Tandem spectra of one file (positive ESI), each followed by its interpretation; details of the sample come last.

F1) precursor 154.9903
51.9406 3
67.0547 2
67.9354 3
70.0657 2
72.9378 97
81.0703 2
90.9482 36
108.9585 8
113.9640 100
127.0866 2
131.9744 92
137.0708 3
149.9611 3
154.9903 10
Reads as inorganic or metal-containing ion. tR 228 s.

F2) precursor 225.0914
57.0705 17
69.0705 7
84.0812 8
86.0607 31
96.0812 10
97.0653 12
103.0548 18 C8H7+ (loss of C7H6O2)
109.0653 8 C7H9O+ (loss of C8H4O)
121.0287 48 C7H5O2+ (loss of C8H8)
129.0661 7
131.0492 100 C9H7O+ (loss of C6H6O)
141.0661 7
147.0441 11 C9H7O2+ (loss of C6H6)
169.1335 12
179.0863 6 C14H11+ (loss of CH2O2)
181.1335 6
197.1294 16
201.9731 7
207.0797 6
210.1254 8
215.0818 6
225.0915 69 C15H13O2+ precursor
[M+H]+ of C15H12O2; best candidate, uncertain: 4'-Hydroxychalcone, O=C(C=Cc1ccccc1)c1ccc(O)cc1. tR 230 s.
Ranked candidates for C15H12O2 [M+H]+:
- 4'-Hydroxychalcone, O=C(C=Cc1ccccc1)c1ccc(O)cc1, p=64%
- other, p=36%

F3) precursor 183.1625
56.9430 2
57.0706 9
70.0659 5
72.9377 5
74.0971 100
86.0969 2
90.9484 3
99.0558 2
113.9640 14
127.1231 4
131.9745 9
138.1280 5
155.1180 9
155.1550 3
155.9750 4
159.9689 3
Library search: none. No formula scored well. Fragments with one fitting formula: 138.1280 C9H16N+, 74.0971 C4H12N+. tR 230 s.

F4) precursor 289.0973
167.0604 7 C11H7N2+ (loss of C7H6O2)
185.0710 100 C11H9N2O+ (loss of C7H4O)
213.0659 34 C12H9N2O2+ (loss of C6H4)
289.0967 29 C18H13N2O2+ precursor
[M+H]+ of C18H12N2O2; best candidate, uncertain: Eudistomin y1, O=C(c1ccc(O)cc1)c1nccc2c1[nH]c1ccccc12. tR 231 s.
Ranked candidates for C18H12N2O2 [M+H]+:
- Eudistomin y1, O=C(c1ccc(O)cc1)c1nccc2c1[nH]c1ccccc12, p=54%
- other, p=46%

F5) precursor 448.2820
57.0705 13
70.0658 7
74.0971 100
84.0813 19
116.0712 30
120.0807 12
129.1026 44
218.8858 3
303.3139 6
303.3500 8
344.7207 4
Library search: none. No formula scored well. Fragments with one fitting formula: 129.1026 C6H13N2O+, 120.0807 C8H10N+, 116.0712 C5H10NO2+, 84.0813 C5H10N+, 57.0705 C4H9+. Often a marker: 84.0813 (lysine or pipecolate immonium); isomers are possible. tR 233 s.

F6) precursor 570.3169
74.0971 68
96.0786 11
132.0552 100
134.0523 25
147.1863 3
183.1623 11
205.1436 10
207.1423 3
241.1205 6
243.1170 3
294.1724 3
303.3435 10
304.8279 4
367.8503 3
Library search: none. Tentative formulas, best first: C27H50NNaO8P+, score 0.38. Fragments with one fitting formula: 74.0971 C4H12N+. tR 234 s.

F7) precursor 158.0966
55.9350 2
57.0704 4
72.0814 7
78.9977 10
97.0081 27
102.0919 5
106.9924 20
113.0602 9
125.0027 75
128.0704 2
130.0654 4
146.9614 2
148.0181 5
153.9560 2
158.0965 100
Best ion formula, uncertain: C11H12N+. Possibly formed in the source. Much of the strong signal is not assigned to this ion. tR 235 s.

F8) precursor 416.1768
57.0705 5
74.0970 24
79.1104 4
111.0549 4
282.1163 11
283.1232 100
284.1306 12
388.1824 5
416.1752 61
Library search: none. Tentative formulas, best first: C25H23FN3O2+, score 0.08. Fragments with one fitting formula: 74.0970 C4H12N+. tR 235 s.

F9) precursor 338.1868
120.0807 7 C8H10N+
121.0843 4
136.0632 12 C7H8N2O+•
151.0500 7 C7H7N2O2+ (loss of C13H17N)
165.1386 4 C10H17N2+ (loss of C10H7NO2)
168.0532 27
171.0914 10 C11H11N2+ (loss of C9H13NO2)
173.0430 2
182.0972 3 C13H12N+ (loss of C7H12N2O2)
190.0976 3 C10H12N3O+ (loss of C10H12O)
199.1234 12 C13H15N2+ (loss of C7H9NO2)
200.1060 3
218.0925 8 C11H12N3O2+ (loss of C9H12)
218.1290 9 C12H16N3O+ (loss of C8H8O)
219.8796 9
219.9025 4
227.1172 5
247.1318 54 C13H17N3O2+•
247.1585 4
310.1917 8 C19H24N3O+ (loss of CO)
321.8132 3
338.1866 100 C20H24N3O2+ precursor
Best ion formula, uncertain: C20H24N3O2+. tR 236 s.

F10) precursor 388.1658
57.9649 4
74.0972 19 C4H12N+
105.1342 4
165.0658 42 C8H9N2O2+
217.7599 30
229.1336 16 C14H17N2O+ (loss of C9H5NO2)
243.1130 100 C14H15N2O2+ (loss of C9H7NO)
303.3222 8
Best ion formula, uncertain: C23H22N3O3+. tR 236 s.

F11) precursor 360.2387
61.9295 6
74.0971 100 C4H12N+
221.0996 13
221.1248 11
230.0969 34
246.0917 17
256.0767 11
291.1136 9
303.3304 7
319.1046 8
Best ion formula, uncertain: C18H34NO6+. tR 236 s.

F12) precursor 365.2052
74.0969 8 C4H12N+
95.0542 5
110.0714 7
139.1117 7 C9H15O+
153.0515 8 C3H9N2O5+
153.0908 17 C9H13O2+
161.9531 6
223.9489 8
223.9708 7
252.1198 26
252.1549 8
266.1365 32 C12H21NNaO4+ (loss of C5H9NO)
268.9669 8
365.2035 100 C17H30N2NaO5+ precursor
C17H30N2NaO5+; most likely C17H30N2O5 as [M+Na]+. No structure assigned. Class: Carboxylic acids and derivatives. A better scan would help confirm this. tR 241 s.
Ranked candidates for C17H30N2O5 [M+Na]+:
- CCC(C)C(NC(=O)C(=O)CC(C)C)C(=O)NC(C(=O)O)C(C)C (in silico), p=6%
- CC(C)CC(=O)C(=O)NC(CC(C)C)C(=O)NC(C(=O)O)C(C)C (in silico), p=5%
- other, p=89%

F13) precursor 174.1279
57.0341 3
57.0706 2 C4H9+ (loss of C8H7N)
59.9786 2
90.9038 4
91.9041 1
92.9008 6
118.0654 11 C8H8N+ (loss of C4H8)
131.0729 2
132.0811 25 C9H10N+ (loss of C3H6)
133.9282 5
144.0811 3 C10H10N+ (loss of C2H6)
145.0885 4 C10H11N+•
146.0601 4
146.0817 2
149.9404 3
150.9422 5
151.9379 17
158.0969 3 C11H12N+ (loss of CH4)
159.1048 7 C11H13N+•
169.9484 3
174.1279 100 C12H16N+ precursor
[M+H]+ of C12H15N, probably 2,2,4-Trimethyl-1,2-dihydroquinoline, CC1=CC(C)(C)Nc2ccccc21. Class: Quinolines and derivatives. tR 241 s.
Ranked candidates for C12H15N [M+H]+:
- 2,2,4-Trimethyl-1,2-dihydroquinoline, CC1=CC(C)(C)Nc2ccccc21, p=82%
- other, p=18%

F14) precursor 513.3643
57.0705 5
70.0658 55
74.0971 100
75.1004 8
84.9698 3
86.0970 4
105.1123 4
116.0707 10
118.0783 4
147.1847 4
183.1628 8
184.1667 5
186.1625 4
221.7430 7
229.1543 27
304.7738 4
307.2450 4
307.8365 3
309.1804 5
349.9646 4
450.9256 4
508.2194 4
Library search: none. No formula scored well. Fragments with one fitting formula: 116.0707 C5H10NO2+, 74.0971 C4H12N+, 70.0658 C4H8N+. Often a marker: 70.0658 (proline immonium); isomers are possible. tR 241 s.

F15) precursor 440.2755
70.0658 100 C4H8N+
72.0815 8 C4H10N+
74.0971 6 C4H12N+
86.0970 6 C5H12N+
116.0708 3
156.0803 2
184.0751 3
184.1324 2
212.0699 4
215.1391 3
219.2587 10
229.1549 24 C11H21N2O3+
297.1589 4
325.7636 2
C22H38N3O6+; most likely C22H37N3O6 as [M+H]+. No structure assigned. tR 242 s.

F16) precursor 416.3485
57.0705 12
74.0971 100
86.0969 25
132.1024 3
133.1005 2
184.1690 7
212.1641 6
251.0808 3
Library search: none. Tentative formulas, best first: C22H46N3O4+, score 0.63. Top candidate: [M+H]+ of C22H45N3O4. Assuming C22H46N3O4+: main product ions: 212.1641 C12H22NO2+, 184.1690 C11H22NO+, 86.0969 C5H12N+, 74.0971 C4H12N+, 57.0705 C4H9+. tR 242 s.

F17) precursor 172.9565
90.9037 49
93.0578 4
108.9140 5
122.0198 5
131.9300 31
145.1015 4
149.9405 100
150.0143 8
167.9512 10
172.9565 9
Reads as inorganic or metal-containing ion. tR 243 s.

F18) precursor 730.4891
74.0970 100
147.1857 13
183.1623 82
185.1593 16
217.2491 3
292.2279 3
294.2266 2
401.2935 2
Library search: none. Tentative formulas, best first: C42H68NO9+, score 0.42. Fragments with one fitting formula: 74.0970 C4H12N+. tR 244 s.

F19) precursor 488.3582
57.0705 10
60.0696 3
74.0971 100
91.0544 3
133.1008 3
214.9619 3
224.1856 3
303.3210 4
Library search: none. Tentative formulas, best first: C26H50NO7+, score 0.54. Assuming C26H50NO7+: fragments: 74.0971 C4H12N+, 57.0705 C4H9+. tR 245 s.

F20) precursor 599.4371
57.0342 8 C3H5O+
59.0499 100 C3H7O+
99.0804 2
117.0912 17 C6H13O2+
303.3234 2
Likely PPG (10), CC(O)COC(C)COC(C)COC(C)COC(C)COC(C)COC(C)COC(C)COC(C)COC(C)CO or a close isomer (C30H62O11, [M+H]+). Class: Organooxygen compounds. tR 247 s.
Ranked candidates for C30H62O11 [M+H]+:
- PPG (10), CC(O)COC(C)COC(C)COC(C)COC(C)COC(C)COC(C)COC(C)COC(C)COC(C)CO, p=45%
- CC(O)COC(C)COC(C)COC(C)COC(C)COCC(C)OCC(C)OCC(C)OCC(C)OCC(C)O, p=11%
- other, p=44%

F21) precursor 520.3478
74.0970 3
87.0446 26 C4H7O2+
89.0604 4 C4H9O2+
91.0547 12 C7H7+
131.0703 3
133.1013 100 C10H13+
175.0968 2
305.1877 2
Best ion formula, uncertain: C26H50NO9+. tR 247 s.

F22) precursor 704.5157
57.0342 7 C3H5O+
59.0498 100 C3H7O+
74.0970 27
89.0604 3
117.0913 17 C6H13O2+
120.1308 3
183.1626 18
185.1589 7
210.0663 3
219.9139 11
507.1033 3
586.3420 3
Best ion formula, uncertain: C34H74NO13+. Class: Organooxygen compounds. tR 247 s.

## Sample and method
Species: Bacillus subtilis
This injection: treatment: sulfadimethoxine
Dataset: ChemProp2-Xenobiotic Metabolism
